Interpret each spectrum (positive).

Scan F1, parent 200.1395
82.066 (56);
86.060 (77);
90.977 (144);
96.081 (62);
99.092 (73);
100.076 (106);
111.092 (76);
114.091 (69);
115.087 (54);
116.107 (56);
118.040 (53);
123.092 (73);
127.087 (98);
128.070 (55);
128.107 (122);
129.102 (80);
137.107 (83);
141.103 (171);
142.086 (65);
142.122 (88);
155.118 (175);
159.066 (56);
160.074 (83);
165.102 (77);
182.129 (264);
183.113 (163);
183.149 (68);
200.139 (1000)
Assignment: Ion formula probably C9H18N3O2+. Confidence 0.89. tR 0.3 min.
Assigned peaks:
- 82.066 C5H8N+
- 86.060 C4H8NO+
- 96.081 C6H10N+
- 99.092 C5H11N2+
- 100.076 C5H10NO+
- 111.092 C6H11N2+ (loss of C3H7NO2)
- 114.091 C6H12NO+ (loss of C3H6N2O)
- 115.087 C5H11N2O+ (loss of C4H7NO)
- 116.107 C6H14NO+ (loss of C3H4N2O)
- 123.092 C7H11N2+ (loss of C2H7NO2)
- 127.087 C6H11N2O+ (loss of C3H7NO)
- 128.070 C6H10NO2+ (loss of C3H8N2)
- 128.107 C7H14NO+ (loss of C2H4N2O)
- 129.102 C6H13N2O+ (loss of C3H5NO)
- 137.107 C8H13N2+ (loss of CH5NO2)
- 141.103 C7H13N2O+ (loss of C2H5NO)
- 142.086 C7H12NO2+ (loss of C2H6N2)
- 142.122 C8H16NO+ (loss of CH2N2O)
- 155.118 C8H15N2O+ (loss of CH3NO)
- 182.129 C9H16N3O+ (loss of H2O)
- 183.113 C9H15N2O2+ (loss of NH3)
- 200.139 C9H18N3O2+ (precursor)

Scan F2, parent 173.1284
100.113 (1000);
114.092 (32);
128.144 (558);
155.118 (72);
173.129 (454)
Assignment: C8H17N2O2+; most likely C8H16N2O2 as [M+H]+. No structure assigned. Confidence 0.86. tR 0.4 min.
Assigned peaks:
- 100.113 C6H14N+ (loss of C2H3NO2)
- 155.118 C8H15N2O+ (loss of H2O)
- 173.129 C8H17N2O2+ (precursor)

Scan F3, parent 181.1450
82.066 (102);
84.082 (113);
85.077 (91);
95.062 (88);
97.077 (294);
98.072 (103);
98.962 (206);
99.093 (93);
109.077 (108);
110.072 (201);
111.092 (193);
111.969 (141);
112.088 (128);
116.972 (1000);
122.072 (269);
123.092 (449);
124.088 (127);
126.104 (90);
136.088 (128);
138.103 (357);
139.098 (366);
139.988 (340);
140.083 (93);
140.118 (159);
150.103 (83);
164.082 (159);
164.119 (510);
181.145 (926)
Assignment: Ion formula probably C9H17N4+. Confidence 0.88. tR 0.6 min.
Assigned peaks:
- 82.066 C5H8N+ (loss of C4H9N3)
- 84.082 C5H10N+ (loss of C4H7N3)
- 85.077 C4H9N2+ (loss of C5H8N2)
- 95.062 C5H7N2+ (loss of C4H10N2)
- 97.077 C5H9N2+ (loss of C4H8N2)
- 98.072 C4H8N3+ (loss of C5H9N)
- 99.093 C5H11N2+ (loss of C4H6N2)
- 109.077 C6H9N2+ (loss of C3H8N2)
- 110.072 C5H8N3+ (loss of C4H9N)
- 111.092 C6H11N2+ (loss of C3H6N2)
- 112.088 C5H10N3+ (loss of C4H7N)
- 122.072 C6H8N3+ (loss of C3H9N)
- 123.092 C7H11N2+ (loss of C2H6N2)
- 124.088 C6H10N3+ (loss of C3H7N)
- 126.104 C6H12N3+ (loss of C3H5N)
- 136.088 C7H10N3+ (loss of C2H7N)
- 138.103 C7H12N3+ (loss of C2H5N)
- 139.098 C6H11N4+ (loss of C3H6)
- 140.118 C7H14N3+ (loss of C2H3N)
- 150.103 C8H12N3+ (loss of CH5N)
- 164.119 C9H14N3+ (loss of NH3)
- 181.145 C9H17N4+ (precursor)

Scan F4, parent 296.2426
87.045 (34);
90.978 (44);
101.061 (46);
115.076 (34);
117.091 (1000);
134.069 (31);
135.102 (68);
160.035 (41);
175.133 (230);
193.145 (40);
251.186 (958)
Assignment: [M+NH4]+ of C14H30O5; best candidate, uncertain: CCOCC(C)OCC(C)OCC(C)OCC(C)O. Confidence 0.62. tR 0.7 min.
Assigned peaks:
- 101.061 C5H9O2+
- 117.091 C6H13O2+
- 135.102 C6H15O3+
- 193.145 C9H21O4+
- 251.186 C12H27O5+ (loss of C2H7N)
Candidates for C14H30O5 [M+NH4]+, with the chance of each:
- CCOCC(C)OCC(C)OCC(C)OCC(C)O (0.62)
- 2-[2-[2-(2-ethoxypropoxy)propoxy]propoxy]propan-1-ol, CCOC(C)COC(C)COC(C)COC(C)CO (0.06)
- something else (0.32)

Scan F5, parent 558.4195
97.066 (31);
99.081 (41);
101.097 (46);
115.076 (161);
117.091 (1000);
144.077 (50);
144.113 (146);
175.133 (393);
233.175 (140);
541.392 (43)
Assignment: Tentatively PPG (9), CC(O)COC(C)COC(C)COC(C)COC(C)COC(C)COC(C)COC(C)COC(C)CO or a related isomer (C27H56O10, [M+NH4]+). Class: Organooxygen compounds. Confidence 0.65. tR 0.8 min.
Assigned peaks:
- 99.081 C6H11O+
- 101.097 C6H13O+
- 115.076 C6H11O2+
- 117.091 C6H13O2+
- 175.133 C9H19O3+
Candidates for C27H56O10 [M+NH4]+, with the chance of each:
- PPG (9), CC(O)COC(C)COC(C)COC(C)COC(C)COC(C)COC(C)COC(C)COC(C)CO (0.33)
- something else (0.67)

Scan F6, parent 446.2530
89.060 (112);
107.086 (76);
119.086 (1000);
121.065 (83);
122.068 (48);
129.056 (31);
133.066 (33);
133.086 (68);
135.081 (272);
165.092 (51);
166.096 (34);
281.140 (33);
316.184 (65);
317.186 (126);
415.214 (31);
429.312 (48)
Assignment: C25H36NO6+; most likely C25H32O6 as [M+NH4]+. No structure assigned. Confidence 0.86. tR 0.8 min.
Assigned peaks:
- 107.086 C8H11+
- 119.086 C9H11+
- 121.065 C8H9O+
- 135.081 C9H11O+
- 165.092 C10H13O2+
Candidates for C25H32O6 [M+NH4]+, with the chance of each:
- Cc1ccc(C2OC(C(O)CO)C3OC(c4ccc(C)c(C)c4)OC(C)C3O2)cc1C (0.13)
- Cc1ccc(C2OC3COC(c4ccc(C(C)C)cc4)OC3C(C(O)CO)O2)cc1C (0.09)
- Cc1ccc(C2OCC3OC(c4ccc(C(C)C)cc4)OC(C(O)CO)C3O2)cc1C (0.05)
- something else (0.73)

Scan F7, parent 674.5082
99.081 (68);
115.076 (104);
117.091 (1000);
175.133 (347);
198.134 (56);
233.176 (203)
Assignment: [M+NH4]+ of C33H68O12, probably PPG (11), CC(O)COC(C)COC(C)COC(C)COC(C)COC(C)COC(C)COC(C)COC(C)COC(C)COC(C)CO. Class: Organooxygen compounds. Confidence 0.71. tR 0.9 min.
Assigned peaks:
- 99.081 C6H11O+
- 115.076 C6H11O2+
- 117.091 C6H13O2+
- 233.176 C12H25O4+
Candidates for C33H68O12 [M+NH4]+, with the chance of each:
- PPG (11), CC(O)COC(C)COC(C)COC(C)COC(C)COC(C)COC(C)COC(C)COC(C)COC(C)COC(C)CO (0.71)
- something else (0.29)

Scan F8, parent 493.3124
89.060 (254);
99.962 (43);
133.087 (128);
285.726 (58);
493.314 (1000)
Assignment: [M+Na]+ of C26H46O7; best candidate, uncertain: CC(C)(C)CC(C)(C)c1ccc(OCCOCCOCCOCCOCCOCCO)cc1. This ion alone may not settle the call. Confidence 0.58. tR 0.9 min.

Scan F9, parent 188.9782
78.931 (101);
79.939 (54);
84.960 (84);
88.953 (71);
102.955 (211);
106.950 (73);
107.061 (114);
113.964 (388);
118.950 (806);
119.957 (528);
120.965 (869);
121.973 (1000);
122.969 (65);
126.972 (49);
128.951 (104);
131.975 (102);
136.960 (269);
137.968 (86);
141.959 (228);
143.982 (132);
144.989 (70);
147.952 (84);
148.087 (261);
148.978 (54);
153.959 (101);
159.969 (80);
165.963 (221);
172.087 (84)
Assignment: Likely inorganic or metal-containing ion. Confidence 0.80. tR 1.1 min.

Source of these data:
Acquired on: Q Exactive
Method: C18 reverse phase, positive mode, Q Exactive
Run type: blank
Project: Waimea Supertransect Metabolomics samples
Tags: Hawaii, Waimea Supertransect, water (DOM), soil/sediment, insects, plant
